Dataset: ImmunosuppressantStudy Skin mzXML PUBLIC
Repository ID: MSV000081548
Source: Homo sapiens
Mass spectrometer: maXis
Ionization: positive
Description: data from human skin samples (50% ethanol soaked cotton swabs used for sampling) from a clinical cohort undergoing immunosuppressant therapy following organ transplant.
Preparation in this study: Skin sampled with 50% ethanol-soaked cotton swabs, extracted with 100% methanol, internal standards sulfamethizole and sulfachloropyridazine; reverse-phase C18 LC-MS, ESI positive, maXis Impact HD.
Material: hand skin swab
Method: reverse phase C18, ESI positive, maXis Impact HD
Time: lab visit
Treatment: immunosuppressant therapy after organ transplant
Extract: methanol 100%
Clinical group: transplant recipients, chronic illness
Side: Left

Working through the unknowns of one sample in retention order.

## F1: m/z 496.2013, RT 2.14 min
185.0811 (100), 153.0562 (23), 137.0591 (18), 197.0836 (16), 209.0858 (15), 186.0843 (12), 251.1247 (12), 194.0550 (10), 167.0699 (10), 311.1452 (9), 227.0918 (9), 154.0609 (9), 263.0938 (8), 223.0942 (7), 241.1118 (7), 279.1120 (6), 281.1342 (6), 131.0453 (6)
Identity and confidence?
Tentatively Kelampayoside A, COc1cc(OC2OC(COC3OCC(O)(CO)C3O)C(O)C(O)C2O)cc(OC)c1OC or a related isomer (C20H30O13, [M+NH4]+). Confidence 0.58.
Candidates for C20H30O13 [M+NH4]+, with the chance of each: COc1cc(OC2OC(COC3OCC(O)C(O)C3O)C(O)C(O)C2O)cc(OC)c1OC 0.07; COc1cc(OC2OC(COC3OC(CO)C(O)C3O)C(O)C(O)C2O)cc(OC)c1OC 0.06; Kelampayoside A, COc1cc(OC2OC(COC3OCC(O)(CO)C3O)C(O)C(O)C2O)cc(OC)c1OC 0.05; other 0.82
Peaks: m/z 227.0918 C11H15O5+; m/z 197.0836 C13H11NO+•; m/z 185.0811 C9H13O4+; m/z 137.0591 C8H9O2+

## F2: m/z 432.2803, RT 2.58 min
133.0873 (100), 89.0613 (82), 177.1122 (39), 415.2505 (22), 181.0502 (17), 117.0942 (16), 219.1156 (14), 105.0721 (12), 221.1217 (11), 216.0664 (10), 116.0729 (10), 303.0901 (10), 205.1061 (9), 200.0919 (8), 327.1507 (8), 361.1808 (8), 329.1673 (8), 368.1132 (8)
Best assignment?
Composition C18H42NO10+; not identified further. A better scan would help confirm this.

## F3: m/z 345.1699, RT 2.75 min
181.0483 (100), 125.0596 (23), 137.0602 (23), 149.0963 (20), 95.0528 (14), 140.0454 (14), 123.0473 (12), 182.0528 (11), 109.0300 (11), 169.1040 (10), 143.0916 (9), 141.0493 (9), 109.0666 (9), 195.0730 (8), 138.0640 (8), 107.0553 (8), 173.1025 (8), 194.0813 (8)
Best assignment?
Ion C20H25O5+, likely [M+H]+ of C20H24O5; structure open.

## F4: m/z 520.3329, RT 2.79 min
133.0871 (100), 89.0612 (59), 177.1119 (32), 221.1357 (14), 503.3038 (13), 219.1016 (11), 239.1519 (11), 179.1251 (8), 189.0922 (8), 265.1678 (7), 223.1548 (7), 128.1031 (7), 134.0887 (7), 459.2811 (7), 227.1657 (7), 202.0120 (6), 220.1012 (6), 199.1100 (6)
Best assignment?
Tentative composition C22H50NO12+. A better scan would help confirm this.

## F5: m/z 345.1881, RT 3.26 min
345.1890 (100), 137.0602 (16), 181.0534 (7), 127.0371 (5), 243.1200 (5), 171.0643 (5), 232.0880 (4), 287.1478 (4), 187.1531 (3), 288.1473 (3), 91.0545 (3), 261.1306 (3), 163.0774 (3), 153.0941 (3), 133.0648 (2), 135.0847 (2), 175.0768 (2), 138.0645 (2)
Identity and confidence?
Small ions: 91.0545 C7H7+. Commonly read as 91.0545 (benzyl or tropylium), though other structures fit.

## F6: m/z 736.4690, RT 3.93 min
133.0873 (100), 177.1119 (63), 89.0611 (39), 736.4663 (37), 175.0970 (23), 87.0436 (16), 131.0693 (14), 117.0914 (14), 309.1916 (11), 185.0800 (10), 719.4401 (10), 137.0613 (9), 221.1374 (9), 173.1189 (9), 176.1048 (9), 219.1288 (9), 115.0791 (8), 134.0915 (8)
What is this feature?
Composition C33H70NO16+; not identified further. A better scan would help confirm this.

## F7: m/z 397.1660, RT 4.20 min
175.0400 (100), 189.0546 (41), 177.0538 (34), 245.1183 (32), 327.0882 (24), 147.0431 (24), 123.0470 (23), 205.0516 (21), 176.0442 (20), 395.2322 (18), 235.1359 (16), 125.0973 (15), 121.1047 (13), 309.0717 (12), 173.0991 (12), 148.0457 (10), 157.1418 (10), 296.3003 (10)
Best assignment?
Ion C23H25O6+, likely [M+H]+ of C23H24O6; structure open. A better scan would help confirm this. Confidence 0.72.
Peaks: m/z 327.0882 C18H15O6+ loss of C5H10; m/z 245.1183 C15H17O3+ loss of C8H8O3; m/z 189.0546 C11H9O3+; m/z 177.0538 C10H9O3+; m/z 175.0400 C10H7O3+

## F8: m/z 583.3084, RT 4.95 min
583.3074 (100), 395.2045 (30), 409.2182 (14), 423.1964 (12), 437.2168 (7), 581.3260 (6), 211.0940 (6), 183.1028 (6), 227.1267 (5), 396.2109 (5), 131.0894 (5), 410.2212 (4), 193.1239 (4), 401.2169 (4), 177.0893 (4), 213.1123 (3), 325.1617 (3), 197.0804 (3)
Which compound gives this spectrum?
Tentative composition C28H48NaO11+.
Peaks: m/z 583.3074 C28H48NaO11+ precursor; m/z 437.2168 C21H34NaO8+ loss of C7H14O3; m/z 423.1964 C20H32NaO8+ loss of C8H16O3; m/z 409.2182 C20H34NaO7+ loss of C8H14O4; m/z 325.1617 C15H26NaO6+; m/z 213.1123 C11H17O4+; m/z 211.0940 C9H16NaO4+; m/z 197.0804 C10H13O4+; m/z 183.1028 C10H15O3+; m/z 177.0893 C9H14NaO2+

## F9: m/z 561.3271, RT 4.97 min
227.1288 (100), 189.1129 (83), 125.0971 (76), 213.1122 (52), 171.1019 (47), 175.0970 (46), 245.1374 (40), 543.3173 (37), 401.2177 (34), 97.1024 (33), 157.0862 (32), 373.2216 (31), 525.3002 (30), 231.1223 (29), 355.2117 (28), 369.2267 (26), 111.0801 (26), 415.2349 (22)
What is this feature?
Tentative composition C28H49O11+.
Peaks: m/z 543.3173 C28H47O10+ loss of H2O; m/z 415.2349 C21H35O8+ loss of C7H14O3; m/z 401.2177 C20H33O8+ loss of C8H16O3; m/z 373.2216 C19H33O7+ loss of C9H16O4; m/z 369.2267 C20H33O6+ loss of C8H16O5; m/z 355.2117 C19H31O6+; m/z 245.1374 C12H21O5+; m/z 231.1223 C11H19O5+; m/z 227.1288 C12H19O4+; m/z 213.1122 C11H17O4+; m/z 189.1129 C9H17O4+; m/z 175.0970 C8H15O4+; m/z 171.1019 C9H15O3+; m/z 157.0862 C8H13O3+; m/z 125.0971 C8H13O+; m/z 111.0801 C7H11O+

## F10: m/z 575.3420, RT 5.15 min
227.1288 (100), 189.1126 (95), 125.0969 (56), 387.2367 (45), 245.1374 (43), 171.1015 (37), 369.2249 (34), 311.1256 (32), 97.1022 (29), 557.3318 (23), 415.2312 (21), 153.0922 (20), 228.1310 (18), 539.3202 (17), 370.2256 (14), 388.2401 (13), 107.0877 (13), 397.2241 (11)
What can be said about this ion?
Tentative composition C29H51O11+.
Peaks: m/z 557.3318 C29H49O10+ loss of H2O; m/z 539.3202 C29H47O9+ loss of 2 H2O; m/z 415.2312 C21H35O8+ loss of C8H16O3; m/z 397.2241 C21H33O7+ loss of C8H18O4; m/z 387.2367 C20H35O7+ loss of C9H16O4; m/z 369.2249 C20H33O6+; m/z 245.1374 C12H21O5+; m/z 227.1288 C12H19O4+; m/z 189.1126 C9H17O4+; m/z 171.1015 C9H15O3+; m/z 125.0969 C8H13O+; m/z 97.1022 C7H13+

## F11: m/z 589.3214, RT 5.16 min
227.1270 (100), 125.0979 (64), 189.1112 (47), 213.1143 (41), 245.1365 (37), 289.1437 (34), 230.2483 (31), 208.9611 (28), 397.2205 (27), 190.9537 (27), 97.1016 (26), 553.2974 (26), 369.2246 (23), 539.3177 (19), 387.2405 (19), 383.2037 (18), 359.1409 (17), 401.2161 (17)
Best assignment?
Tentative composition C29H49O12+. This ion alone may not settle the call.

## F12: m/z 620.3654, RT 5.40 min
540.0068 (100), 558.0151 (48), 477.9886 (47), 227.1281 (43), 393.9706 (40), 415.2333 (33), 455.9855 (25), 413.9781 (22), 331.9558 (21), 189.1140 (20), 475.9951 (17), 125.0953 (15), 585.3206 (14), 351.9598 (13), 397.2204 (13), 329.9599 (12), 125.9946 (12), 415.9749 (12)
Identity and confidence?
Composition C30H54NO12+; not identified further. Much of the strong signal is not assigned to this ion.

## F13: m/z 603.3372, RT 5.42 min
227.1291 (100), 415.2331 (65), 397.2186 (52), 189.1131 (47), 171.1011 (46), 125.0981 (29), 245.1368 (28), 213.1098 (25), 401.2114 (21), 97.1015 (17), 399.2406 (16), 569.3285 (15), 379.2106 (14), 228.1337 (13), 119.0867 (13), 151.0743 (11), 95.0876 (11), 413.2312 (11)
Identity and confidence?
Tentative composition C30H51O12+. A better scan would help confirm this. Confidence 0.79.
Peaks: m/z 415.2331 C21H35O8+ loss of C9H16O4; m/z 379.2106 C21H31O6+; m/z 227.1291 C12H19O4+; m/z 189.1131 C9H17O4+; m/z 171.1011 C9H15O3+; m/z 97.1015 C7H13+

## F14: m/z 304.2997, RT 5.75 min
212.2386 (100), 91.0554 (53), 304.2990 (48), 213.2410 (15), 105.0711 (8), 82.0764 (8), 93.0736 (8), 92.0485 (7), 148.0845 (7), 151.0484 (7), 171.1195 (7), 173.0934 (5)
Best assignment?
Likely Benzododecinium, CCCCCCCCCCCC[N+](C)(C)Cc1ccccc1 or a close isomer (C21H38N, [M]+). A better scan would help confirm this. Confidence 0.90.
Candidates for C21H38N [M]+, with the chance of each: Benzododecinium, CCCCCCCCCCCC[N+](C)(C)Cc1ccccc1 0.90; other 0.10
Peaks: m/z 304.2990 C21H38N+ precursor; m/z 212.2386 C14H30N+ loss of C7H8; m/z 92.0485 C6H6N+

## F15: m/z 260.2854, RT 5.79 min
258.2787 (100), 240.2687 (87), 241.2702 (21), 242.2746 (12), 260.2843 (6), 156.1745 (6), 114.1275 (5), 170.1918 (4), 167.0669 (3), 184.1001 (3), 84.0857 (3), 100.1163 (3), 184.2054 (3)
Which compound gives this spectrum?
Losses from the precursor: H2O to 242.2746.

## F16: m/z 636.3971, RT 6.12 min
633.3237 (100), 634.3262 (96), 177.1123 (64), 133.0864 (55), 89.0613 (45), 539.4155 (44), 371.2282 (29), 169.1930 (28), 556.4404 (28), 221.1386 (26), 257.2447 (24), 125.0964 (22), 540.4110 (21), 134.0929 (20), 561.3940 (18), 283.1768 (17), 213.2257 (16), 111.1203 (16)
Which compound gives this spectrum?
Losses from the precursor: SO3 to 556.4404. Small ions: 125.0964 C8H13O+.

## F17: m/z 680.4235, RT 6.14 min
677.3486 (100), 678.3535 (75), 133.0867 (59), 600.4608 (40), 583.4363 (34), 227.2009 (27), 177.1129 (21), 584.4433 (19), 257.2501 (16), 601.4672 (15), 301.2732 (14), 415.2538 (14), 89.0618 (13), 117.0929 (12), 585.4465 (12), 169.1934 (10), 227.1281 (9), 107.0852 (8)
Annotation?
Losses from the precursor: HPO3 to 600.4608. Small ions: 107.0852 C8H11+.

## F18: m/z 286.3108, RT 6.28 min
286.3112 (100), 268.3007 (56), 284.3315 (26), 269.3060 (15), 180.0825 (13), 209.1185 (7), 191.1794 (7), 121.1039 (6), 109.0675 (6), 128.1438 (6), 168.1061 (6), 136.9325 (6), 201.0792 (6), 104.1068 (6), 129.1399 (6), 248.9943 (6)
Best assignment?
Probably SPB 18:0;O, C18H39NO, as [M+H]+.

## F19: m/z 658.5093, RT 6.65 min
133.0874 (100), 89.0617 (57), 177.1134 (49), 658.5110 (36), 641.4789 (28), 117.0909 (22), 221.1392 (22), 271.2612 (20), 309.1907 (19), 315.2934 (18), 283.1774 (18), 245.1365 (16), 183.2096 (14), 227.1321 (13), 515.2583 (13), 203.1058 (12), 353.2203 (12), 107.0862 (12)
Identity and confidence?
Composition C33H72NO11+; not identified further. A better scan would help confirm this.

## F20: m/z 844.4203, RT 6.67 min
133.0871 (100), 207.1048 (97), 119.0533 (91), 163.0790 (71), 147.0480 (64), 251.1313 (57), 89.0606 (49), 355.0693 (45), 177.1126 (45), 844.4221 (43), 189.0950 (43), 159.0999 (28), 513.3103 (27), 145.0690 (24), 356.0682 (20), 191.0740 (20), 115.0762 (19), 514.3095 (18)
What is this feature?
Small ions: 115.0762 C6H11O2+, 89.0606 C4H9O2+. Commonly read as 89.0606 (polyethylene glycol unit), though other structures fit.

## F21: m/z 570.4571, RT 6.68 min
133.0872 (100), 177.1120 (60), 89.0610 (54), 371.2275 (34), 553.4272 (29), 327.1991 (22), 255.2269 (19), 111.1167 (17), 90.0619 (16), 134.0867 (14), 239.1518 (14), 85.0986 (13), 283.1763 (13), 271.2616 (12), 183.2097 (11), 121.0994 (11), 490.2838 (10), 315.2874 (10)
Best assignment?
Composition C29H64NO9+; not identified further. A better scan would help confirm this.

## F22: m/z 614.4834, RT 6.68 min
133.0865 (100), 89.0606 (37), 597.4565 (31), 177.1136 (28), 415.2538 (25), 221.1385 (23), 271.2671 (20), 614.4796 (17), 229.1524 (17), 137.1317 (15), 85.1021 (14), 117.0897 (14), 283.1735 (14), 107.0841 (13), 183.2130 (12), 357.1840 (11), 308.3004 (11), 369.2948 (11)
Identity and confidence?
Tentatively CCCCCCCCCCCCCOCCOCCOCCOCCOCCOCCOCCOCCOCCO or a related isomer (C31H64O10, [M+NH4]+). Class: Organooxygen compounds. Confidence 0.50.
Candidates for C31H64O10 [M+NH4]+, with the chance of each: CCCCCCCCCCCCCOCCOCCOCCOCCOCCOCCOCCOCCOCCO 0.50; CCCCCCCOCCOCCOCCOCCOCCOCCOCCOCCOCCOCCCCCC 0.05; CC(C)CCCCCCCCCCOCCOCCOCCOCCOCCOCCOCCOCCOCCO 0.03; other 0.42
Peaks: m/z 614.4796 C31H68NO10+ precursor; m/z 597.4565 C31H65O10+ loss of NH3; m/z 415.2538 C18H39O10+ loss of C13H29N; m/z 283.1735 C12H27O7+; m/z 137.1317 C10H17+; m/z 89.0606 C4H9O2+; m/z 85.1021 C6H13+

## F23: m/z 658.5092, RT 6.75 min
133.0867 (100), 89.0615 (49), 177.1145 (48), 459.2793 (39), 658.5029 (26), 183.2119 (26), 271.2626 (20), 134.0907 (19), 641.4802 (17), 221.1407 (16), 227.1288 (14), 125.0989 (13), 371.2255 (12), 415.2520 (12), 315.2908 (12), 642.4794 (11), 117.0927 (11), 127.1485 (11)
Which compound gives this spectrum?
Tentative composition C33H72NO11+. Class: Organooxygen compounds. Confidence 0.74.
Peaks: m/z 658.5029 C33H72NO11+ precursor; m/z 642.4794 C32H68NO11+ loss of CH4; m/z 641.4802 C33H69O11+ loss of NH3; m/z 459.2793 C20H43O11+ loss of C13H29N; m/z 415.2520 C18H39O10+; m/z 371.2255 C16H35O9+; m/z 315.2908 C19H39O3+; m/z 271.2626 C17H35O2+; m/z 227.1288 C12H19O4+; m/z 183.2119 C13H27+; m/z 127.1485 C9H19+

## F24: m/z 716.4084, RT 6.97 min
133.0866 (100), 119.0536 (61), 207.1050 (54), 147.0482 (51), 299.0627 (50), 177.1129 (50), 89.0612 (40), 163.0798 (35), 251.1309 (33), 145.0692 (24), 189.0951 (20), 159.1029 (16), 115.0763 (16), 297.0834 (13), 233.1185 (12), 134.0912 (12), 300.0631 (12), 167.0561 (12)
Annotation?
Small ions: 115.0763 C6H11O2+.

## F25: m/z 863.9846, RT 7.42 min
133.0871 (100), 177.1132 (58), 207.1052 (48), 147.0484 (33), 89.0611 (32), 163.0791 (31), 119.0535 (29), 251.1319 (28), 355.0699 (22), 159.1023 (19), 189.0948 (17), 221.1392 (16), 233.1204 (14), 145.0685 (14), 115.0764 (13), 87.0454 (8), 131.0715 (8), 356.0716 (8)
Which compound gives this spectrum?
Small ions: 115.0764 C6H11O2+.
